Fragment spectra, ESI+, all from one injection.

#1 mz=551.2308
57.0579/4; 85.0068/5; 85.0292/5 (C4H5O2+);
158.0964/7; 171.1159/5 (C13H15+); 227.1257/43 (C10H20NaO4+);
231.1126/5; 389.1773/26 (C16H30NaO9+ loss of C6H10O5); 551.2303/100 (C22H40NaO14+ precursor)
Annotation?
Ion formula probably C22H40NaO14+. Estimated probability 0.90. Eluted at 114 s.

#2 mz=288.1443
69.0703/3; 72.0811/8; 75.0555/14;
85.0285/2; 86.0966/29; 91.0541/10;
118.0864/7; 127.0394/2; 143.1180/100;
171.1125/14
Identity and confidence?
Ion formula probably C13H22NO6+. Another ion of the same compound would help confirm this. Some main peaks are unassigned, so the spectrum may be mixed. Eluted at 114 s.

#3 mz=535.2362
203.0529/4 (C6H12NaO6+); 211.1308/3 (C10H20NaO3+); 305.0837/3 (C10H18NaO9+);
347.0954/3 (C12H20NaO10+ loss of C10H20O3); 363.0923/3; 365.0649/2;
365.1065/25 (C12H22NaO11+ loss of C10H18O2); 373.1830/11 (C16H30NaO8+ loss of C6H10O5); 461.7434/1;
535.2360/100 (C22H40NaO13+ precursor)
Which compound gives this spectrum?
Likely formula C22H40O13 ([M+Na]+, ion C22H40NaO13+). Estimated probability 0.75. Eluted at 116 s.

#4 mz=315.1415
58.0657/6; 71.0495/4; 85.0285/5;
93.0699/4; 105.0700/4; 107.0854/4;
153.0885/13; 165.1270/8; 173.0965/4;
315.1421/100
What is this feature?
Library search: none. Formula: undetermined. Precursor loses C6H10O5 to 153.0885. Fragments with one fitting formula: 165.1270 C11H17O+, 107.0854 C8H11+, 105.0700 C8H9+, 93.0699 C7H9+, 85.0285 C4H5O2+, 71.0495 C4H7O+. Eluted at 124 s.

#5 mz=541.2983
70.0655/100 (C4H8N+); 86.0967/11 (C5H12N+); 87.0554/20 (C3H7N2O+);
183.1486/15 (C10H19N2O+); 211.1442/13 (C11H19N2O2+); 212.1031/34 (C9H14N3O3+);
217.1184/66 (C9H17N2O4+); 297.1073/11 (C13H17N2O6+); 325.1877/11 (C15H25N4O4+);
541.3007/13 (C24H41N6O8+ precursor)
Best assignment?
Likely formula C24H40N6O8 ([M+H]+, ion C24H41N6O8+). Estimated probability 0.79. Eluted at 125 s.
Possible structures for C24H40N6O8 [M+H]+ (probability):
  CC(C)CC(NC(=O)C1CCCN1C(=O)CNC(=O)CN)C(=O)N1CCCC1C(=O)NC(C(=O)O)C(C)O (in silico), p=0.08
  CCC(C)C(NC(=O)C1CCCN1C(=O)C(N)CC(N)=O)C(=O)NC(C(=O)N1CCCC1C(=O)O)C(C)O (in silico), p=0.05
  CCC(C)C(NC(=O)C(CC(=O)O)NC(=O)C1CCCN1C(=O)C(N)CC(N)=O)C(=O)NC(C=O)C(C)C, p=0.03
  not listed, p=0.84

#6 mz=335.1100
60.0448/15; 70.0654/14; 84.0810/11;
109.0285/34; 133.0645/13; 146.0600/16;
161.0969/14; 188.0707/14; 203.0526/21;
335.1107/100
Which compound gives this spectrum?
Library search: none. Formula: undetermined. Fragments with one fitting formula: 109.0285 C6H5O2+, 84.0810 C5H10N+, 70.0654 C4H8N+, 60.0448 C2H6NO+. Commonly read as 84.0810 (lysine or pipecolate immonium), 70.0654 (proline immonium), though other structures fit. Eluted at 128 s.

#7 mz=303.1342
70.0654/9 (C4H8N+); 86.0966/6 (C5H12N+); 151.0390/10 (C8H7O3+ loss of C8H12N2O);
195.0916/94 (C13H11N2+ loss of C3H8O4); 207.0916/12 (C14H11N2+ loss of C2H8O4); 224.0957/4;
225.1026/4 (C14H13N2O+ loss of C2H6O3); 267.1127/4; 285.1234/100 (C16H17N2O3+ loss of H2O);
303.1339/70 (C16H19N2O4+ precursor)
What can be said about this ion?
[M+H]+ of C16H18N2O4; best candidate, uncertain: Aspergillspin B, OCC(O)C(O)CC(O)c1nccc2c1[nH]c1ccccc12. Estimated probability 0.66. Eluted at 131 s.
Possible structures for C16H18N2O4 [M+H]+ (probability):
  Aspergillspin B, OCC(O)C(O)CC(O)c1nccc2c1[nH]c1ccccc12, p=0.66
  not listed, p=0.34

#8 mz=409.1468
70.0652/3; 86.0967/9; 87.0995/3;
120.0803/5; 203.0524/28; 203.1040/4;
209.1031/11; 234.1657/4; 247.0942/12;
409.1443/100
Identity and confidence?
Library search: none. Formula: undetermined. Precursor loses C6H10O5 to 247.0942. Fragments with one fitting formula: 120.0803 C8H10N+, 86.0967 C5H12N+, 70.0652 C4H8N+. Commonly read as 120.0803 (phenylalanine immonium), 86.0967 (leucine or isoleucine immonium), though other structures fit. Eluted at 132 s.

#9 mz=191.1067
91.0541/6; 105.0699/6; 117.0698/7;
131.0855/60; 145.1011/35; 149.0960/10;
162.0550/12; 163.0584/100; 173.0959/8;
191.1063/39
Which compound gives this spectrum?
Ion formula C12H15O2+; adduct and structure open. Eluted at 134 s.

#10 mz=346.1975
72.0810/28 (C4H10N+); 85.0285/6 (C4H5O2+); 86.0965/11 (C5H12N+);
121.0646/6 (C8H9O+); 127.0866/11 (C6H11N2O+); 132.1018/6 (C6H14NO2+);
142.0862/12 (C7H12NO2+); 169.0970/7 (C8H13N2O2+ loss of C7H15NO4); 187.1076/100 (C8H15N2O3+ loss of C7H13NO3);
215.1027/16 (C9H15N2O4+ loss of C6H13NO2)
Best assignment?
[M+H]+ of C15H27N3O6; a weak lead is Asp-Val-Leu, CC(C)CC(NC(=O)C(NC(=O)C(N)CC(=O)O)C(C)C)C(=O)O or something close to it. Class: Polypeptides. Estimated probability 0.50. Eluted at 135 s.
Possible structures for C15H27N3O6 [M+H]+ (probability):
  Asp-Val-Leu, CC(C)CC(NC(=O)C(NC(=O)C(N)CC(=O)O)C(C)C)C(=O)O, p=0.17
  Asp-Val-Ile, CCC(C)C(NC(=O)C(NC(=O)C(N)CC(=O)O)C(C)C)C(=O)O, p=0.08
  not listed, p=0.75

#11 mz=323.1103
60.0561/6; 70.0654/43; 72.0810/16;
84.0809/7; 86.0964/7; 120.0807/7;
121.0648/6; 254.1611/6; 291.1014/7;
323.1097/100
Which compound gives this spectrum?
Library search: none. Formula: undetermined. Fragments with one fitting formula: 121.0648 C8H9O+, 120.0807 C8H10N+, 86.0964 C5H12N+, 84.0809 C5H10N+, 72.0810 C4H10N+, 70.0654 C4H8N+. Commonly read as 120.0807 (phenylalanine immonium), 86.0964 (leucine or isoleucine immonium), 84.0809 (lysine or pipecolate immonium), though other structures fit. Eluted at 142 s.

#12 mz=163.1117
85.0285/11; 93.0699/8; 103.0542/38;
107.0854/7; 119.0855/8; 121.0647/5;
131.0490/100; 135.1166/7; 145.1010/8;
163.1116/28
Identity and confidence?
Ion formula C11H15O+; adduct and structure open. May be an in-source fragment. Eluted at 143 s.

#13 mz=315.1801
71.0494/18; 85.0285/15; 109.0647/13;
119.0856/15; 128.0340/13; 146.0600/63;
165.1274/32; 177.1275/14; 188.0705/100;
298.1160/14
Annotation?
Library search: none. Formula: undetermined. Fragments with one fitting formula: 165.1274 C11H17O+, 119.0856 C9H11+, 109.0647 C7H9O+, 85.0285 C4H5O2+, 71.0494 C4H7O+. Eluted at 144 s.

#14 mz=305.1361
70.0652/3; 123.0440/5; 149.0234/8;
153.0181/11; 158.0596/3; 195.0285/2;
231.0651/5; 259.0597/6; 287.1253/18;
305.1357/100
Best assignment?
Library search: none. Formula: undetermined. Precursor loses H2O to 287.1253. Fragments with one fitting formula: 158.0596 C10H8NO+, 123.0440 C7H7O2+, 70.0652 C4H8N+. Commonly read as 70.0652 (proline immonium), though other structures fit. Eluted at 149 s.

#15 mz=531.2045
70.0655/9; 77.0165/3; 86.0965/9;
185.0416/4; 207.0998/22 (C10H16NaO3+); 252.9753/4;
347.0947/100 (C12H20NaO10+ loss of C10H16O3); 511.5770/5; 531.2041/87 (C22H36NaO13+ precursor)
Annotation?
Ion formula probably C22H36NaO13+. Estimated probability 0.71. Eluted at 155 s.

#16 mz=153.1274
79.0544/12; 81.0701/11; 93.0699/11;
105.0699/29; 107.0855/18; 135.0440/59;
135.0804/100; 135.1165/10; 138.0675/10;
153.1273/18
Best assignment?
Ion formula C10H17O+; adduct and structure open. Some main peaks are unassigned, so the spectrum may be mixed. Eluted at 164 s.

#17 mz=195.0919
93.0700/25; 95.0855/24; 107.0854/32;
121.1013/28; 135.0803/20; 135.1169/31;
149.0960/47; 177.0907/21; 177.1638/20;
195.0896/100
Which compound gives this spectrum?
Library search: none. Formula: undetermined. Fragments with one fitting formula: 135.1169 C10H15+, 121.1013 C9H13+, 107.0854 C8H11+, 95.0855 C7H11+, 93.0700 C7H9+. Eluted at 165 s.

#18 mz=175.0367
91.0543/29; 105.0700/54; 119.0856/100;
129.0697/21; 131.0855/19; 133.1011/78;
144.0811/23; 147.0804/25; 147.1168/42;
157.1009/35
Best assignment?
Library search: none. Formula: undetermined. Fragments with one fitting formula: 91.0543 C7H7+. Commonly read as 91.0543 (benzyl or tropylium), though other structures fit. Eluted at 166 s.

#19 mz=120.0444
65.0389/16 (C5H5+ loss of C2HNO); 92.0494/96 (C6H6N+ loss of CO); 110.0600/2;
120.0443/100 (C7H6NO+ precursor)
Which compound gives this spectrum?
Likely 2-Aminobenzoic acid, Nc1ccccc1C(=O)O or a close isomer (C7H7NO2, [M+H-H2O]+). Estimated probability 0.74. Eluted at 169 s.
Possible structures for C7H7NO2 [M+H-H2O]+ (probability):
  2-Aminobenzoic acid, Nc1ccccc1C(=O)O, p=0.23
  not listed, p=0.77

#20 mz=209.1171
93.0699/30 (C7H9+ loss of C5H8O3); 107.0855/49 (C8H11+ loss of C4H6O3); 121.0648/38 (C8H9O+ loss of C4H8O2);
121.1012/33 (C9H13+ loss of C3H4O3); 131.0855/100 (C10H11+ loss of C2H6O3); 145.1012/44 (C11H13+ loss of CH2O2 + H2O);
149.0961/93 (C10H13O+ loss of C2H4O2); 163.1118/47 (C11H15O+ loss of CH2O2); 191.1065/47 (C12H15O2+ loss of H2O);
209.1174/91 (C12H17O3+ precursor)
Annotation?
[M+H-H2O]+ of C12H18O4; a weak lead is 12-hydroxyjasmonic acid, O=C(O)CC1CCC(=O)C1CC=CCCO or something close to it. Estimated probability 0.64. Eluted at 169 s.
Possible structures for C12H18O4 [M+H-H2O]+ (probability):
  12-hydroxyjasmonic acid, O=C(O)CC1CCC(=O)C1CC=CCCO, p=0.18
  4'-hydroxyjasmonic acid, CC(O)C=CCC1C(=O)CCC1CC(=O)O, p=0.06
  not listed, p=0.76

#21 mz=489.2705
70.0654/87 (C4H8N+); 86.0965/100 (C5H12N+); 116.0705/24 (C5H10NO2+);
136.0756/47 (C8H10NO+); 183.1491/30 (C10H19N2O+); 211.1440/17 (C11H19N2O2+);
229.1549/9 (C11H21N2O3+); 233.1285/43 (C13H17N2O2+); 261.1233/54 (C14H17N2O3+);
374.2075/19 (C20H28N3O4+ loss of C5H9NO2)
Best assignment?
[M+H]+ of C25H36N4O6; a weak lead is CC(C)CC(N)C(=O)N1CCCC1C(=O)NC(Cc1ccc(O)cc1)C(=O)N1CCCC1C(=O)O or something close to it. Class: Polypeptides. Estimated probability 0.65. Eluted at 176 s.
Possible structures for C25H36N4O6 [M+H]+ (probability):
  CC(C)CC(N)C(=O)N1CCCC1C(=O)NC(Cc1ccc(O)cc1)C(=O)N1CCCC1C(=O)O, p=0.65
  CCC(C)C(N)C(=O)N1CCCC1C(=O)NC(Cc1ccc(O)cc1)C(=O)N1CCCC1C(=O)O (in silico), p=0.04
  not listed, p=0.31

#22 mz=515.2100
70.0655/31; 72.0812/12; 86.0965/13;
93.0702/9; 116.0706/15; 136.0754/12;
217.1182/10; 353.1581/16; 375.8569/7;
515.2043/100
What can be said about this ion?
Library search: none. Formula: undetermined. Precursor loses C6H10O5 to 353.1581. Fragments with one fitting formula: 136.0754 C8H10NO+, 116.0706 C5H10NO2+, 93.0702 C7H9+, 86.0965 C5H12N+, 72.0812 C4H10N+, 70.0655 C4H8N+. Commonly read as 136.0754 (tyrosine immonium), 86.0965 (leucine or isoleucine immonium), 70.0655 (proline immonium), though other structures fit. Eluted at 177 s.

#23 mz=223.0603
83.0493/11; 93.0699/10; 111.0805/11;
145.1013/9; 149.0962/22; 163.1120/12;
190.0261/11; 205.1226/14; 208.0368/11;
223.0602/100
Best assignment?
Ion formula probably C11H11O5+. Eluted at 179 s.

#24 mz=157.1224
55.0548/38 (C4H7+ loss of C5H10O2); 69.0702/92 (C5H9+ loss of C4H8O2); 81.0701/46 (C6H9+ loss of C3H8O2);
93.0699/55 (C7H9+ loss of C2H8O2); 95.0855/42 (C7H11+ loss of C2H6O2); 97.1012/42 (C7H13+ loss of C2H4O2);
121.1013/39 (C9H13+ loss of 2 H2O); 129.0700/52; 139.1118/31 (C9H15O+ loss of H2O);
142.0778/100
Annotation?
Likely formula C9H16O2 ([M+H]+, ion C9H17O2+). Estimated probability 0.79. Eluted at 180 s.
Possible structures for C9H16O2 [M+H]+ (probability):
  Delta-nonalactone, CCCCC1CCCC(=O)O1, p=0.08
  Allyl hexanoate, C=CCOC(=O)CCCCC, p=0.04
  not listed, p=0.88

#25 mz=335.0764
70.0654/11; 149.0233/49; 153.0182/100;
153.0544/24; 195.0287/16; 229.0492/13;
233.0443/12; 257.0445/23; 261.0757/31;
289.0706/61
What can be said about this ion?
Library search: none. Formula: undetermined. Precursor loses CH2O2 to 289.0706, C2H2O3 to 261.0757. Fragments with one fitting formula: 153.0544 C8H9O3+, 70.0654 C4H8N+. Eluted at 183 s.

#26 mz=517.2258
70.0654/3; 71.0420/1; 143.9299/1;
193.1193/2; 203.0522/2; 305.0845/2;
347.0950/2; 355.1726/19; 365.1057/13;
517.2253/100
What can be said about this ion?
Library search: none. Formula: undetermined. Precursor loses C6H10O5 to 355.1726, C12H20O10 to 193.1193. Fragments with one fitting formula: 70.0654 C4H8N+. Eluted at 183 s.

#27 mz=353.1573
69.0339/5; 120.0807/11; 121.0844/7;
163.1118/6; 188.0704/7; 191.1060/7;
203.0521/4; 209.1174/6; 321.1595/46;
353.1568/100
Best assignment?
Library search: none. Formula: undetermined. Fragments with one fitting formula: 163.1118 C11H15O+, 120.0807 C8H10N+, 69.0339 C4H5O+. Commonly read as 120.0807 (phenylalanine immonium), though other structures fit. Eluted at 185 s.

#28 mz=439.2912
86.0965/13 (C5H12N+); 147.0440/100 (C9H7O2+); 148.0473/53;
204.1020/81 (C12H14NO2+); 205.1053/71; 211.1440/14 (C11H19N2O2+);
219.1211/14; 292.2019/18 (C16H26N3O2+ loss of C6H13NO3); 293.2050/36;
422.2151/24
Identity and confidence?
Likely formula C22H38N4O5 ([M+H]+, ion C22H39N4O5+). A better scan would help confirm this. Estimated probability 0.79. Eluted at 188 s.

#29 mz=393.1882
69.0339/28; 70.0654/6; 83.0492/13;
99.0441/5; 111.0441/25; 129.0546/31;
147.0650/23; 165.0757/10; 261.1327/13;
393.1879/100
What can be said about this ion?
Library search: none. Formula: undetermined. Fragments with one fitting formula: 165.0757 C6H13O5+, 147.0650 C6H11O4+, 129.0546 C6H9O3+, 111.0441 C6H7O2+, 99.0441 C5H7O2+, 83.0492 C5H7O+, 70.0654 C4H8N+, 69.0339 C4H5O+. Commonly read as 70.0654 (proline immonium), though other structures fit. Eluted at 190 s.

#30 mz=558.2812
72.0810/5 (C4H10N+); 119.0491/7 (C8H7O+); 147.0440/9 (C9H7O2+);
175.0389/45 (C10H7O3+); 207.0651/100 (C11H11O4+); 264.1229/63 (C14H18NO4+);
278.1385/5 (C15H20NO4+); 335.1962/6 (C18H27N2O4+); 352.2230/26 (C18H30N3O4+);
558.2809/28 (C29H40N3O8+ precursor)
Annotation?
[M+H]+ of C29H39N3O8; a weak lead is N(1),N(8)-bis(sinapoyl)-spermidine, COc1cc(C=CC(=O)NCCCCNCCCNC(=O)C=Cc2cc(OC)c(O)c(OC)c2)cc(OC)c1O or something close to it. Estimated probability 0.51. Eluted at 190 s.
Possible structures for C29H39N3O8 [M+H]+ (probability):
  N(1),N(8)-bis(sinapoyl)-spermidine, COc1cc(C=CC(=O)NCCCCNCCCNC(=O)C=Cc2cc(OC)c(O)c(OC)c2)cc(OC)c1O, p=0.38
  COc1cc(C=CC(=O)NCCCCN(CCCN)C(=O)C=Cc2cc(OC)c(O)c(OC)c2)cc(OC)c1O, p=0.11
  COc1cc(C=CC(=O)NCCCN(CCCCN)C(=O)C=Cc2cc(OC)c(O)c(OC)c2)cc(OC)c1O, p=0.09
  not listed, p=0.42

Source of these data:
Source given for the study: environmental samples
Acquired on: Q Exactive
This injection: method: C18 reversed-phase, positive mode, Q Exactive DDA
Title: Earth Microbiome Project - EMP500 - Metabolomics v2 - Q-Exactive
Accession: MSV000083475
